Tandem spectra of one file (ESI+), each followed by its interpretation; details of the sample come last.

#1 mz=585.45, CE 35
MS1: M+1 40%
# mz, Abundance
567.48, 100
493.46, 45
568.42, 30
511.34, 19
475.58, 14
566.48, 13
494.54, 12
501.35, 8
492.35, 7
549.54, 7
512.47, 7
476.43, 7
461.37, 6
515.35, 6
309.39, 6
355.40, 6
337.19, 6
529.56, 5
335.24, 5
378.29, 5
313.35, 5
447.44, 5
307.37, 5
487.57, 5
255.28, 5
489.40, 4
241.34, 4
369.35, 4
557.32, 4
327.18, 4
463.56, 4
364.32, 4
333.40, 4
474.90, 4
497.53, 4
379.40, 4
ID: Ion formula probably C37H61O5+. The call may need more than this one scan. Retention time: 50.6 min.

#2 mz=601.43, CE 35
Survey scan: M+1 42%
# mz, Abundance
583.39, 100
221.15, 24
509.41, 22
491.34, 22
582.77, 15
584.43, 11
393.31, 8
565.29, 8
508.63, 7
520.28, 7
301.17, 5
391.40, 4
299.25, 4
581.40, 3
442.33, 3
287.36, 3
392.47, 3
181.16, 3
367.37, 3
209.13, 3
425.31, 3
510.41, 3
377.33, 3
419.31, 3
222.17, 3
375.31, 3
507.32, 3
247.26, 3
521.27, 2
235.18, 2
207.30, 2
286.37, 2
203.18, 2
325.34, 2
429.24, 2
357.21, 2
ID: Ion formula probably C40H57O4+. The call may need more than this one scan. Retention time: 49.9 min.

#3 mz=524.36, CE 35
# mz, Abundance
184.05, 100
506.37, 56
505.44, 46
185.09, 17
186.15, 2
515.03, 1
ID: Ion formula probably C26H53NO7P+. What was isolated is the M+2 isotope of that ion. Retention time: 42.8 min.

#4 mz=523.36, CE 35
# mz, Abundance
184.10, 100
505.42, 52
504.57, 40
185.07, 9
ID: Ion formula probably C26H53NO7P+. What was isolated is the M+1 isotope of that ion. Retention time: 42.8 min.

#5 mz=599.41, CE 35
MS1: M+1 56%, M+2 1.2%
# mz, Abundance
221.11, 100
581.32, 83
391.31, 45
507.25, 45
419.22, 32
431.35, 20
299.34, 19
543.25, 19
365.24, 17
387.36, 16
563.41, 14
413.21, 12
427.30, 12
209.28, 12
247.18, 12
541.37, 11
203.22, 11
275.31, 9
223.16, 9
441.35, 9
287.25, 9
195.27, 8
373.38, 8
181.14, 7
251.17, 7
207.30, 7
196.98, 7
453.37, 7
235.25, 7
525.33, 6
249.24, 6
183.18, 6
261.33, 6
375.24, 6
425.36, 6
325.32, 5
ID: Ion formula probably C40H55O4+. The call may need more than this one scan. Retention time: 50.9 min.

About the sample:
Listed for the study as a whole: Physcomitrium patens, blank sample
Mass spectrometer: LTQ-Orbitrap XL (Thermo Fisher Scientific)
This injection: organism: Physcomitrium patens; strain: Gransden; treatment: 14C treatment
Data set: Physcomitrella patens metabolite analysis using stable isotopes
